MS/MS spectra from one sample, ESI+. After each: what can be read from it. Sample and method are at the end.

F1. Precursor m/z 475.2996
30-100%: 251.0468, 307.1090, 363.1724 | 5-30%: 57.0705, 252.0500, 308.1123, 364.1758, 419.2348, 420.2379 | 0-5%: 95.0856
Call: Ion C28H44O4P+, likely [M+H]+ of C28H43O4P; structure open. Likely class: Organic phosphoric acids and derivatives. tR 328 s.
Fragment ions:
- 57.0705 C4H9+
- 95.0856 C7H11+
- 251.0468 C12H12O4P+
- 307.1090 C16H20O4P+ (C12H24 lost)
- 363.1724 C20H28O4P+ (C8H16 lost)
- 419.2348 C24H36O4P+ (C4H8 lost)
Ranked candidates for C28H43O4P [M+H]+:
- bis(2,4-ditert-butylphenyl) hydrogen phosphate, CC(C)(C)c1ccc(OP(=O)(O)Oc2ccc(C(C)(C)C)cc2C(C)(C)C)c(C(C)(C)C)c1, p=0.30
- bis(2,6-ditert-butylphenyl) hydrogen phosphate, CC(C)(C)c1cccc(C(C)(C)C)c1OP(=O)(O)Oc1c(C(C)(C)C)cccc1C(C)(C)C, p=0.07
- CC(C)(C)CC(C)(C)c1ccc(OP(=O)(O)Oc2ccc(C(C)(C)CC(C)(C)C)cc2)cc1, p=0.04
- bis(3,5-ditert-butylphenyl) hydrogen phosphate, CC(C)(C)c1cc(OP(=O)(O)Oc2cc(C(C)(C)C)cc(C(C)(C)C)c2)cc(C(C)(C)C)c1, p=0.03
- other, p=0.56

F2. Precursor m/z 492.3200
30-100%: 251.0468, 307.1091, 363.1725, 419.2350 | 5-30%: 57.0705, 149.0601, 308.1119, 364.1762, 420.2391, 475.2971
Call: Tentatively bis(2,4-ditert-butylphenyl) hydrogen phosphate, CC(C)(C)c1ccc(OP(=O)(O)Oc2ccc(C(C)(C)C)cc2C(C)(C)C)c(C(C)(C)C)c1 (C28H43O4P, [M+NH4]+). Likely class: Organic phosphoric acids and derivatives. tR 328 s.
Fragment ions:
- 57.0705 C4H9+
- 251.0468 C12H12O4P+
- 307.1091 C16H20O4P+ (C12H27N lost)
- 363.1725 C20H28O4P+ (C8H19N lost)
- 419.2350 C24H36O4P+ (C4H11N lost)
- 475.2971 C28H44O4P+ (NH3 lost)
Ranked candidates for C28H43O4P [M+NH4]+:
- bis(2,4-ditert-butylphenyl) hydrogen phosphate, CC(C)(C)c1ccc(OP(=O)(O)Oc2ccc(C(C)(C)C)cc2C(C)(C)C)c(C(C)(C)C)c1, p=0.63
- bis(2,6-ditert-butylphenyl) hydrogen phosphate, CC(C)(C)c1cccc(C(C)(C)C)c1OP(=O)(O)Oc1c(C(C)(C)C)cccc1C(C)(C)C, p=0.04
- bis(3,5-ditert-butylphenyl) hydrogen phosphate, CC(C)(C)c1cc(OP(=O)(O)Oc2cc(C(C)(C)C)cc(C(C)(C)C)c2)cc(C(C)(C)C)c1, p=0.03
- other, p=0.30

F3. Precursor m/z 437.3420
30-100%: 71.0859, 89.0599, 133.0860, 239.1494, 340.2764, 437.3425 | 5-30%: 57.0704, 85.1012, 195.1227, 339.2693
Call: Ion formula probably C30H45O2+. This ion alone may not settle the call. tR 329 s.
Fragment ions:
- 57.0704 C4H9+
- 71.0859 C5H11+
- 85.1012 C6H13+
- 339.2693 C24H35O+ (C6H10O lost)
- 437.3425 precursor

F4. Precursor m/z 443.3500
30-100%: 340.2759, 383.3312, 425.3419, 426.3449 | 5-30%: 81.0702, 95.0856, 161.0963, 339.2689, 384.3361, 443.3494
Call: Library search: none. Formula: undetermined. Precursor loses H2O to 425.3419, C2H4O2 to 383.3312. By mass alone: 95.0856 C7H11+, 81.0702 C6H9+. tR 329 s.

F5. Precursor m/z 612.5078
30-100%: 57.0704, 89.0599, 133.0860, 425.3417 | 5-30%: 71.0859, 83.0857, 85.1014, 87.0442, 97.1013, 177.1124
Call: Ion C32H70NO9+, likely [M+NH4]+ of C32H66O9; structure open. tR 329 s.
Fragment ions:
- 57.0704 C4H9+
- 71.0859 C5H11+
- 83.0857 C6H11+
- 85.1014 C6H13+
- 87.0442 C4H7O2+
- 97.1013 C7H13+
Ranked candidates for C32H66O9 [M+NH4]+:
- CCCCCCCCCCCCCCCCOCCOCCOCCOCCOCCOCCOCCOCCO, p=0.47
- other, p=0.53

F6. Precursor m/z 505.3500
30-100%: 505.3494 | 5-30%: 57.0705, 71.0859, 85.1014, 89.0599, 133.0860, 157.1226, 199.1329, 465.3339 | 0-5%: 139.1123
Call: Ion C28H50NaO6+, likely [M+Na]+ of C28H50O6; structure open. This ion alone may not settle the call. tR 330 s.
Fragment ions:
- 57.0705 C4H9+
- 71.0859 C5H11+
- 85.1014 C6H13+
- 139.1123 C9H15O+
- 157.1226 C9H17O2+
- 199.1329 C11H19O3+
- 505.3494 precursor

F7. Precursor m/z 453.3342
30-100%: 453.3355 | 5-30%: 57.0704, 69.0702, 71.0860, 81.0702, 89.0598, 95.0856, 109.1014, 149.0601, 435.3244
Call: Composition C30H45O3+; not identified further. A better scan would help confirm this. tR 330 s.
Fragment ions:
- 57.0704 C4H9+
- 69.0702 C5H9+
- 71.0860 C5H11+
- 81.0702 C6H9+
- 95.0856 C7H11+
- 109.1014 C8H13+
- 149.0601 C9H9O2+
- 435.3244 C30H43O2+ (H2O lost)
- 453.3355 precursor

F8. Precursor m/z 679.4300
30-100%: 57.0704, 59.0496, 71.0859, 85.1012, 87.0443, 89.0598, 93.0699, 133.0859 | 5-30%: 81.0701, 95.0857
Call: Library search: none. Formula: undetermined. By mass alone: 95.0857 C7H11+, 93.0699 C7H9+, 89.0598 C4H9O2+, 87.0443 C4H7O2+, 85.1012 C6H13+, 81.0701 C6H9+, 71.0859 C5H11+, 59.0496 C3H7O+, 57.0704 C4H9+. Possible markers: 89.0598 (polyethylene glycol unit). tR 331 s.

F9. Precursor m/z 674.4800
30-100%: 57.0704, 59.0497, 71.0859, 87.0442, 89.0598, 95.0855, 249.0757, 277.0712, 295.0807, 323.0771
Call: Ion formula probably C36H68NO10+. tR 331 s.
Fragment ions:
- 57.0704 C4H9+
- 59.0497 C3H7O+
- 71.0859 C5H11+
- 87.0442 C4H7O2+
- 95.0855 C7H11+
- 249.0757 C13H13O5+
- 277.0712 C14H13O6+
- 295.0807 C14H15O7+

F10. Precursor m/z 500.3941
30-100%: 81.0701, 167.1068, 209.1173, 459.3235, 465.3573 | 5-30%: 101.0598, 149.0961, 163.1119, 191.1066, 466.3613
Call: Ion C28H54NO6+, likely [M+NH4]+ of C28H50O6; structure open. A better scan would help confirm this. tR 331 s.
Fragment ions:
- 81.0701 C6H9+
- 101.0598 C5H9O2+
- 149.0961 C10H13O+
- 163.1119 C11H15O+
- 167.1068 C10H15O2+
- 191.1066 C12H15O2+
- 209.1173 C12H17O3+
- 465.3573 C28H49O5+ (H2O + NH3 lost)

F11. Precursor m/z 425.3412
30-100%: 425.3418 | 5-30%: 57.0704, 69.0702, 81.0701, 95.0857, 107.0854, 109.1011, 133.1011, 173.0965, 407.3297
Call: Ion formula probably C29H45O2+. tR 331 s.
Fragment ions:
- 57.0704 C4H9+
- 69.0702 C5H9+
- 81.0701 C6H9+
- 95.0857 C7H11+
- 107.0854 C8H11+
- 109.1011 C8H13+
- 133.1011 C10H13+
- 173.0965 C12H13O+
- 407.3297 C29H43O+ (H2O lost)
- 425.3418 precursor

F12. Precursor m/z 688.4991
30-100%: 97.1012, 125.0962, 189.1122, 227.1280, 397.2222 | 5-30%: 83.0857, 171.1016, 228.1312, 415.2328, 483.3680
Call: Ion formula probably C37H70NO10+. tR 332 s.
Fragment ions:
- 83.0857 C6H11+
- 97.1012 C7H13+
- 125.0962 C8H13O+
- 171.1016 C9H15O3+
- 189.1122 C9H17O4+
- 227.1280 C12H19O4+
- 415.2328 C21H35O8+
- 483.3680 C28H51O6+

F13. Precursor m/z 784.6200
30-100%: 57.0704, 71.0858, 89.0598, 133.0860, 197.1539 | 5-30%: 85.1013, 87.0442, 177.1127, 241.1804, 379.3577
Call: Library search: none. Formula: undetermined. By mass alone: 89.0598 C4H9O2+, 87.0442 C4H7O2+, 85.1013 C6H13+, 71.0858 C5H11+, 57.0704 C4H9+. Possible markers: 89.0598 (polyethylene glycol unit). tR 332 s.

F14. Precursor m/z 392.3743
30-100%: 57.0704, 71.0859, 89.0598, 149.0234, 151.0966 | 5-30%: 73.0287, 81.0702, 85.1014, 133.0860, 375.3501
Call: [M+NH4]+ of C22H46O4; a weak lead is 2-[2-(2-hexadecoxyethoxy)ethoxy]ethanol, CCCCCCCCCCCCCCCCOCCOCCOCCO or something close to it. tR 333 s.
Fragment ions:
- 57.0704 C4H9+
- 71.0859 C5H11+
- 73.0287 C3H5O2+
- 81.0702 C6H9+
- 85.1014 C6H13+
- 151.0966 C6H15O4+
- 375.3501 C22H47O4+ (NH3 lost)
Ranked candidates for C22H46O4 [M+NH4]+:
- 2-[2-(2-hexadecoxyethoxy)ethoxy]ethanol, CCCCCCCCCCCCCCCCOCCOCCOCCO, p=0.52
- 2-[2-[2-(2-hexyldecoxy)ethoxy]ethoxy]ethanol, CCCCCCCCC(CCCCCC)COCCOCCOCCO, p=0.04
- CC(C)CCCCCCCCCCCCCOCCOCCOCCO (in silico), p=0.03
- other, p=0.41

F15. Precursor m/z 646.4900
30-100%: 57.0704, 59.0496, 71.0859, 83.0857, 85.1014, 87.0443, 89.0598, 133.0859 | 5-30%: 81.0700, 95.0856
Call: Ion formula probably C35H68NO9+. tR 333 s.
Fragment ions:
- 57.0704 C4H9+
- 59.0496 C3H7O+
- 71.0859 C5H11+
- 81.0700 C6H9+
- 83.0857 C6H11+
- 85.1014 C6H13+
- 87.0443 C4H7O2+
- 95.0856 C7H11+

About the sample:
Species: Homo sapiens
Mass spectrometer: Q Exactive
Material: oral cavity swab
Extract: ethanol-water (9:1)
Method: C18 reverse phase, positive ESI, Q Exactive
Time: day 3
Tags: SEED, untargeted metabolomics, fecal
